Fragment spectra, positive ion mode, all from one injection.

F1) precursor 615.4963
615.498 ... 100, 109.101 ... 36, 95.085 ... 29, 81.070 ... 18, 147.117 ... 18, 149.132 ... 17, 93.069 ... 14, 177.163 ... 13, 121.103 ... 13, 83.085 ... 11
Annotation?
Tentative composition C39H67O5+. RT 26.5 min.
Peak assignments: 81.070 = C6H9+ | 83.085 = C6H11+ | 93.069 = C7H9+ | 95.085 = C7H11+ | 109.101 = C8H13+ | 149.132 = C11H17+ | 177.163 = C13H21+ | 615.498 = precursor

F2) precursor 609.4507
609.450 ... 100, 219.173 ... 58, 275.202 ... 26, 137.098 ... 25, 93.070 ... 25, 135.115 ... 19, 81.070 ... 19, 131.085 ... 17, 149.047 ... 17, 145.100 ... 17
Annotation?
Tentative composition C39H61O5+. A better scan would help confirm this. RT 26.5 min.

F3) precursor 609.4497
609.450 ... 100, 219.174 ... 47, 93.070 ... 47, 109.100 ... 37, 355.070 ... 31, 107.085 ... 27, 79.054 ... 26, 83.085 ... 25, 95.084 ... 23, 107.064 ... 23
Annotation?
Tentative composition C39H61O5+. RT 26.5 min.

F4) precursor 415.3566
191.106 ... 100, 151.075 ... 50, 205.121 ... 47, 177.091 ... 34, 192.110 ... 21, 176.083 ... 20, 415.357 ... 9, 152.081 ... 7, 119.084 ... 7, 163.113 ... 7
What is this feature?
Tentative composition C28H47O2+. RT 26.5 min.
Structure candidates for C28H46O2 [M+H]+, most likely first: CC(=CCC1=CC(=O)C(C)=C(C)C1=O)CCCC(C)CCCC(C)CCCC(C)C 0.15 | CC(C)=CCCC(C)CCCC(C)CCCC1(C)CCc2cc(O)c(C)c(C)c2O1 0.08 | other 0.77
Peak assignments: 119.084 = C9H11+ | 151.075 = C9H11O2+ | 176.083 = C11H12O2+• | 177.091 = C11H13O2+ | 191.106 = C12H15O2+ | 205.121 = C13H17O2+ | 415.357 = precursor

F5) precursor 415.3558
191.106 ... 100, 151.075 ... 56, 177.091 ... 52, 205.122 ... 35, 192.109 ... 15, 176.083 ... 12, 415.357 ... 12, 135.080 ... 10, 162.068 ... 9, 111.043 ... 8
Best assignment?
Tentative composition C28H47O2+. RT 26.5 min.
Structure candidates for C28H46O2 [M+H]+, most likely first: CC(=CCC1=CC(=O)C(C)=C(C)C1=O)CCCC(C)CCCC(C)CCCC(C)C 0.16 | CC(C)=CCCC(C)CCCC(C)CCCC1(C)CCc2cc(O)c(C)c(C)c2O1 0.08 | other 0.76
Peak assignments: 135.080 = C9H11O+ | 151.075 = C9H11O2+ | 176.083 = C11H12O2+• | 191.106 = C12H15O2+ | 205.122 = C13H17O2+ | 415.357 = precursor

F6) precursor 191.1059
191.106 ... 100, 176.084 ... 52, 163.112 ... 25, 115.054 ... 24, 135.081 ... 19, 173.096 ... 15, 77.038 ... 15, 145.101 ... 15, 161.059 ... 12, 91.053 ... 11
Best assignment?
The ion is C12H15O2+. RT 26.5 min.
Peak assignments: 77.038 = C6H5+ | 91.053 = C7H7+ | 115.054 = C9H7+ (C3H8O2 lost) | 135.081 = C9H11O+ (C3H4O lost) | 145.101 = C11H13+ (CH2O2 lost) | 161.059 = C10H9O2+ (C2H6 lost) | 163.112 = C11H15O+ (CO lost) | 173.096 = C12H13O+ (H2O lost) | 191.106 = precursor

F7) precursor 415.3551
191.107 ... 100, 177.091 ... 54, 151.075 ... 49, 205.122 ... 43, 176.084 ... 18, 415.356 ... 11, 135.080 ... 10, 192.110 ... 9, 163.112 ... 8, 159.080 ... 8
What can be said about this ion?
Tentative composition C28H47O2+. RT 26.5 min.
Structure candidates for C28H46O2 [M+H]+, most likely first: CC(=CCC1=CC(=O)C(C)=C(C)C1=O)CCCC(C)CCCC(C)CCCC(C)C 0.16 | CC(C)=CCCC(C)CCCC(C)CCCC1(C)CCc2cc(O)c(C)c(C)c2O1 0.08 | other 0.76
Peak assignments: 135.080 = C9H11O+ | 151.075 = C9H11O2+ | 159.080 = C11H11O+ | 163.112 = C11H15O+ | 177.091 = C11H13O2+ | 191.107 = C12H15O2+ | 205.122 = C13H17O2+ | 415.356 = precursor

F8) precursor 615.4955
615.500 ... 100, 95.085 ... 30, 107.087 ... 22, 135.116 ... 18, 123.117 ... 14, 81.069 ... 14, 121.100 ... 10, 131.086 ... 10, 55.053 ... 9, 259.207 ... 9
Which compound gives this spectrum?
Low-mass fragments fit 135.116 C10H15+, 131.086 C10H11+, 123.117 C9H15+, 121.100 C9H13+, 95.085 C7H11+, 81.069 C6H9+. RT 26.5 min.

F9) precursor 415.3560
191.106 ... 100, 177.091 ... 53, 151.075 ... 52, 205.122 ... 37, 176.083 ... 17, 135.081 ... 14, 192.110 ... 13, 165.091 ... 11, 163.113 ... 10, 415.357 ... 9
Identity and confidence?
Tentative composition C28H47O2+. RT 26.5 min.
Structure candidates for C28H46O2 [M+H]+, most likely first: CC(=CCC1=CC(=O)C(C)=C(C)C1=O)CCCC(C)CCCC(C)CCCC(C)C 0.16 | CC(C)=CCCC(C)CCCC(C)CCCC1(C)CCc2cc(O)c(C)c(C)c2O1 0.08 | other 0.76
Peak assignments: 151.075 = C9H11O2+ | 165.091 = C10H13O2+ | 176.083 = C11H12O2+• | 177.091 = C11H13O2+ | 191.106 = C12H15O2+ | 205.122 = C13H17O2+ | 415.357 = precursor

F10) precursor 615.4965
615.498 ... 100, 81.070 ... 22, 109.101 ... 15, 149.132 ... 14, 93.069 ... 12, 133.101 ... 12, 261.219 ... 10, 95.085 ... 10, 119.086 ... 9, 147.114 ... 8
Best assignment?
Tentative composition C39H67O5+. RT 26.5 min.
Peak assignments: 81.070 = C6H9+ | 93.069 = C7H9+ | 95.085 = C7H11+ | 109.101 = C8H13+ | 119.086 = C9H11+ | 133.101 = C10H13+ | 149.132 = C11H17+ | 261.219 = C18H29O+ | 615.498 = precursor

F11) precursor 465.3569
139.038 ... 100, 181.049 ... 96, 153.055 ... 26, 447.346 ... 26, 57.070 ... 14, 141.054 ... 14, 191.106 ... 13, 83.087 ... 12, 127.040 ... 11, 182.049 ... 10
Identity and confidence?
Ion C28H49O5+, likely [M+H]+ of C28H48O5; structure open. RT 26.6 min.
Peak assignments: 57.070 = C4H9+ | 139.038 = C7H7O3+ | 141.054 = C7H9O3+ | 153.055 = C8H9O3+ | 181.049 = C9H9O4+ | 191.106 = C12H15O2+ | 447.346 = C28H47O4+ (H2O lost)

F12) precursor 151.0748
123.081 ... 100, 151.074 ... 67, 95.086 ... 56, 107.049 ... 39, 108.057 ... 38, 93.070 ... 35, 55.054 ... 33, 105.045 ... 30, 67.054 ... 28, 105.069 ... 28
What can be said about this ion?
Neutral losses: CH2O2 to 105.069. Low-mass fragments fit 107.049 C7H7O+, 105.069 C8H9+, 105.045 C6H5N2+, 95.086 C7H11+, 93.070 C7H9+, 67.054 C5H7+, 55.054 C4H7+. RT 26.6 min.

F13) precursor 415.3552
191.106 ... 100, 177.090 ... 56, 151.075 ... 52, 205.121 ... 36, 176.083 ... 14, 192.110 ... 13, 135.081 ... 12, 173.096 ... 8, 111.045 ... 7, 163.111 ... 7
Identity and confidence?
Tentative composition C28H47O2+. RT 26.6 min.
Structure candidates for C28H46O2 [M+H]+, most likely first: CC(=CCC1=CC(=O)C(C)=C(C)C1=O)CCCC(C)CCCC(C)CCCC(C)C 0.16 | CC(C)=CCCC(C)CCCC(C)CCCC1(C)CCc2cc(O)c(C)c(C)c2O1 0.08 | other 0.76
Peak assignments: 135.081 = C9H11O+ | 151.075 = C9H11O2+ | 163.111 = C11H15O+ | 173.096 = C12H13O+ | 176.083 = C11H12O2+• | 177.090 = C11H13O2+ | 191.106 = C12H15O2+ | 205.121 = C13H17O2+

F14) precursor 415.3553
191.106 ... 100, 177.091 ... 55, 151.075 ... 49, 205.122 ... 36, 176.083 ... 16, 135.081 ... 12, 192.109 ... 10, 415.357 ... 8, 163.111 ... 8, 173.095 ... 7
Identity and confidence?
Tentative composition C28H47O2+. RT 26.6 min.
Structure candidates for C28H46O2 [M+H]+, most likely first: CC(=CCC1=CC(=O)C(C)=C(C)C1=O)CCCC(C)CCCC(C)CCCC(C)C 0.16 | CC(C)=CCCC(C)CCCC(C)CCCC1(C)CCc2cc(O)c(C)c(C)c2O1 0.08 | other 0.76
Peak assignments: 135.081 = C9H11O+ | 151.075 = C9H11O2+ | 163.111 = C11H15O+ | 173.095 = C12H13O+ | 176.083 = C11H12O2+• | 177.091 = C11H13O2+ | 191.106 = C12H15O2+ | 205.122 = C13H17O2+ | 415.357 = precursor

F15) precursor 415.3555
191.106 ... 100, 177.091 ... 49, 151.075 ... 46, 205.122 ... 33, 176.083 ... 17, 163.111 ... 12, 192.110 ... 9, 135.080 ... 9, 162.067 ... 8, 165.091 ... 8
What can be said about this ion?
Tentative composition C28H47O2+. RT 26.6 min.
Structure candidates for C28H46O2 [M+H]+, most likely first: CC(=CCC1=CC(=O)C(C)=C(C)C1=O)CCCC(C)CCCC(C)CCCC(C)C 0.16 | CC(C)=CCCC(C)CCCC(C)CCCC1(C)CCc2cc(O)c(C)c(C)c2O1 0.08 | other 0.76
Peak assignments: 135.080 = C9H11O+ | 151.075 = C9H11O2+ | 163.111 = C11H15O+ | 165.091 = C10H13O2+ | 176.083 = C11H12O2+• | 177.091 = C11H13O2+ | 191.106 = C12H15O2+ | 205.122 = C13H17O2+

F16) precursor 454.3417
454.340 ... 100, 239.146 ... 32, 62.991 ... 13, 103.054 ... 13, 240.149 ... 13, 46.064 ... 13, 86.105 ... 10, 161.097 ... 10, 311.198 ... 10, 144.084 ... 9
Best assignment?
Low-mass fragments fit 103.054 C8H7+, 46.064 C2H8N+. RT 26.6 min.

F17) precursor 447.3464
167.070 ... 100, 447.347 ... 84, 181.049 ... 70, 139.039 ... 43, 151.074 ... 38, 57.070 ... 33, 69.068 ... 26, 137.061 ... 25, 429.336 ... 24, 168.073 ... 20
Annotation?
The ion is C28H47O4+. A better scan would help confirm this. RT 26.6 min.
Structure candidates for C28H46O4 [M+H]+, most likely first: Cc1c(O)cc2c(c1C(=O)O)OC(C)(CCCC(C)CCCC(C)CCCC(C)C)CC2 0.25 | CC(=O)c1c(O)cc2c(c1O)CCC(C)(CCCC(C)CCCC(C)CCCC(C)C)O2 0.06 | CC(=O)c1c(O)cc(O)c2c1OC(C)(CCCC(C)CCCC(C)CCCC(C)C)CC2 0.04 | other 0.65
Peak assignments: 57.070 = C4H9+ | 139.039 = C7H7O3+ | 151.074 = C9H11O2+ | 167.070 = C9H11O3+ | 181.049 = C9H9O4+ | 429.336 = C28H45O3+ (H2O lost) | 447.347 = precursor

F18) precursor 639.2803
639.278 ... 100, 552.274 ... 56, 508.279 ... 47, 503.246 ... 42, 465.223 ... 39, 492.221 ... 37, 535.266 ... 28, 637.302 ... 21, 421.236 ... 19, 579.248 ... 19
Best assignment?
Tentative composition C36H39N4O7+. A better scan would help confirm this. RT 26.6 min.
Peak assignments: 465.223 = C26H31N3O5+• | 508.279 = C32H36N4O2+• | 552.274 = C35H38NO5+ (CHN3O2 lost) | 579.248 = C35H35N2O6+ (CH4N2O lost) | 639.278 = precursor

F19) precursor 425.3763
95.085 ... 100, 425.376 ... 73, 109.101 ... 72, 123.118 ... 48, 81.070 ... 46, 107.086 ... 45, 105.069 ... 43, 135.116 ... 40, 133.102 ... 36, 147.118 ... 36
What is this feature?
The ion is C30H49O+. RT 26.7 min.

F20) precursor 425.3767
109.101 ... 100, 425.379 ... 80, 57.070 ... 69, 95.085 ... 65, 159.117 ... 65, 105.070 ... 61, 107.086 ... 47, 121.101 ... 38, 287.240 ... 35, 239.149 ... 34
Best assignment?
Ranked ion formulas (unconfirmed): C30H49O+ (55% of fragment height). Assuming C30H49O+: peaks explained: 159.117 C12H15+, 121.101 C9H13+, 109.101 C8H13+, 107.086 C8H11+, 105.070 C8H9+, 95.085 C7H11+, 57.070 C4H9+. RT 26.7 min.

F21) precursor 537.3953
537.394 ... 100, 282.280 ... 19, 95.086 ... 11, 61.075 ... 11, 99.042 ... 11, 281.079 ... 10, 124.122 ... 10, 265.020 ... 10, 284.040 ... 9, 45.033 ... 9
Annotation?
Low-mass fragments fit 95.086 C7H11+, 61.075 C2H9N2+, 45.033 C2H5O+. RT 26.7 min.

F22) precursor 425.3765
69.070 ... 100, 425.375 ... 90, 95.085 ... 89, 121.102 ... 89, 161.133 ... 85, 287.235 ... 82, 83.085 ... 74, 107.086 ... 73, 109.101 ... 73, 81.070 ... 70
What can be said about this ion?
Ion C30H49O+, likely [M+H]+ of C30H48O; structure open. RT 26.7 min.
Structure candidates, most likely first: Protopanaxadiol, CC(C)=CCCC(C)(O)C1CCC2(C)C1C(O)CC1C3(C)CCC(O)C(C)(C)C3CCC12C as [M+H-2H2O]+ 0.17 | C=C(CCC(C)C1CC=C2C3=C(CCC21C)C1(C)CCC(O)C(C)(C)C1CC3)C(C)C as [M+H]+ 0.08 | other 0.75
Peak assignments: 69.070 = C5H9+ | 81.070 = C6H9+ | 83.085 = C6H11+ | 95.085 = C7H11+ | 107.086 = C8H11+ | 109.101 = C8H13+ | 287.235 = C20H31O+ | 425.375 = precursor

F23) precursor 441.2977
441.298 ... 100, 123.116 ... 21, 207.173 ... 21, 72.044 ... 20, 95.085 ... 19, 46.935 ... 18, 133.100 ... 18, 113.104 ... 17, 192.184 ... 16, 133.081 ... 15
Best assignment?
Tentative composition C26H42NaO4+. This ion alone may not settle the call. RT 26.7 min.

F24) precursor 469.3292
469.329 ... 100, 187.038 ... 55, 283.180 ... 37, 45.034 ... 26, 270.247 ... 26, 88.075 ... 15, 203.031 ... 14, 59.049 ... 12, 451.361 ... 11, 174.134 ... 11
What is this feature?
Tentative composition C30H45O4+. RT 26.7 min.

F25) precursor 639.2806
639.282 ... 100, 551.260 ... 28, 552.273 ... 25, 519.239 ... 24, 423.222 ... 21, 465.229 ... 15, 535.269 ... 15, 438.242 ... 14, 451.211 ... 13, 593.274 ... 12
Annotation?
Tentative composition C36H39N4O7+. A better scan would help confirm this. RT 26.7 min.
Peak assignments: 423.222 = C20H31N4O6+ | 438.242 = C30H32NO2+ | 465.229 = C34H29N2+ | 552.273 = C35H38NO5+ (CHN3O2 lost) | 593.274 = C35H37N4O5+ (CH2O2 lost) | 639.282 = precursor

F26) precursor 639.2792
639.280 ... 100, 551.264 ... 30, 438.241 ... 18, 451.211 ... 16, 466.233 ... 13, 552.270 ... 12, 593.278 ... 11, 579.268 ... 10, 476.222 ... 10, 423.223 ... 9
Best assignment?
Tentative composition C36H39N4O7+. A better scan would help confirm this. RT 26.7 min.
Peak assignments: 423.223 = C20H31N4O6+ | 438.241 = C30H32NO2+ | 466.233 = C26H32N3O5+ | 476.222 = C32H30NO3+ | 551.264 = C33H35N4O4+ (C3H4O3 lost) | 579.268 = C35H37N3O5+• | 639.280 = precursor

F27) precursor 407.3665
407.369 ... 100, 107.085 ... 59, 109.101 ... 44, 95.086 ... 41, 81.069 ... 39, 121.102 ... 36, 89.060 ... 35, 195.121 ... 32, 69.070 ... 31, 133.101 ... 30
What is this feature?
Low-mass fragments fit 133.101 C10H13+, 109.101 C8H13+, 107.085 C8H11+, 95.086 C7H11+, 89.060 C4H9O2+, 81.069 C6H9+, 69.070 C5H9+. RT 26.7 min.

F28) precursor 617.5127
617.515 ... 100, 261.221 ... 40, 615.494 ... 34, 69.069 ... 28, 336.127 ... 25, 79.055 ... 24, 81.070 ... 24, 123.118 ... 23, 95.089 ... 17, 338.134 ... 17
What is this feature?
Tentative composition C39H69O5+. RT 26.8 min.

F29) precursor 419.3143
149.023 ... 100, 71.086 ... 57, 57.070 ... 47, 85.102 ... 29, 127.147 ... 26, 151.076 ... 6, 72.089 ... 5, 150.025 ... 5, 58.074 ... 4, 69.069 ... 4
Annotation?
Ranked ion formulas (unconfirmed): C26H43O4+ (54% of fragment height). If right, neutral C26H42O4, [M+H]+. Assuming C26H43O4+: main product ions: 149.023 C8H5O3+, 127.147 C9H19+, 71.086 C5H11+, 57.070 C4H9+. RT 26.8 min.

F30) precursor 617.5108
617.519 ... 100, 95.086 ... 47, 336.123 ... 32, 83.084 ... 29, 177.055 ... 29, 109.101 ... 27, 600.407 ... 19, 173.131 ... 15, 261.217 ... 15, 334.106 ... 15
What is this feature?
Low-mass fragments fit 173.131 C13H17+, 109.101 C8H13+, 95.086 C7H11+, 83.084 C6H11+. RT 26.8 min.

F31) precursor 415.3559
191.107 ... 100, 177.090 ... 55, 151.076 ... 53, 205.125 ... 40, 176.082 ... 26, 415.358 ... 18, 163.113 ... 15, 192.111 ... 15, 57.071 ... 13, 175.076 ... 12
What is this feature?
Tentative composition C28H47O2+. A better scan would help confirm this. RT 26.8 min.

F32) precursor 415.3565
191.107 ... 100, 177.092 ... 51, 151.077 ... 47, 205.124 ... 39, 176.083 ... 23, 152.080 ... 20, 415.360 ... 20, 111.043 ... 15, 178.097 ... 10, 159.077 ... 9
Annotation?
Tentative composition C28H47O2+. A better scan would help confirm this. RT 26.8 min.

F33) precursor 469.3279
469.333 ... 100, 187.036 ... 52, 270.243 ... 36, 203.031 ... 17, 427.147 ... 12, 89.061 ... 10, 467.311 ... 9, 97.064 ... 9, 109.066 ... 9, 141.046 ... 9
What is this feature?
No annotation. RT 26.8 min.

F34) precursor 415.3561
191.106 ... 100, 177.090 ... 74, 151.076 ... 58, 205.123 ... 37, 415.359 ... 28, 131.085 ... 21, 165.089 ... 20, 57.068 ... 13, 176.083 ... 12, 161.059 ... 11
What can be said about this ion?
Tentative composition C28H47O2+. A better scan would help confirm this. RT 26.8 min.
Structure candidates for C28H46O2 [M+H]+, most likely first: CC(C)=CCCC(C)CCCC(C)CCCC1(C)CCc2cc(O)c(C)c(C)c2O1 0.05 | dehydro-gamma-tocopherol, Cc1c(O)cc2c(c1C)OC(C)(CCCC(C)CCCC(C)CCCC(C)C)C=C2 0.05 | CC(=CCCC1(C)CCc2cc(O)c(C)c(C)c2O1)CCCC(C)CCCC(C)C 0.05 | CC(=CCCC(C)CCCC1(C)CCc2cc(O)c(C)c(C)c2O1)CCCC(C)C 0.03 | CC(C)=CCCC(C)CCCC(C)CCCC1(C)CCc2c(C)c(O)cc(C)c2O1 0.03 | other 0.79
Peak assignments: 131.085 = C10H11+ | 161.059 = C10H9O2+ | 176.083 = C11H12O2+• | 177.090 = C11H13O2+ | 191.106 = C12H15O2+ | 415.359 = precursor

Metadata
Sample origin: Nepenthes x ventrata
Acquired on: Bruker Daltonics maXis series
Preparation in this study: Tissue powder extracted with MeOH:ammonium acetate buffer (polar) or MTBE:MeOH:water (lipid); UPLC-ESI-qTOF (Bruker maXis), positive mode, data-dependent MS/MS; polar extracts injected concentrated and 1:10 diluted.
Extract: polar (methanol buffer)
Treatment: untreated (no prey)
Method: concentrated injection, positive mode
Time: 72 h
Material: leaf blade
Dataset: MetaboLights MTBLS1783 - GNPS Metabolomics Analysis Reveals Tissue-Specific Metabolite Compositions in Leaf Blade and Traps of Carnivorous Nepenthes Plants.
Tags: GNPS Metabolomics MetaboLights
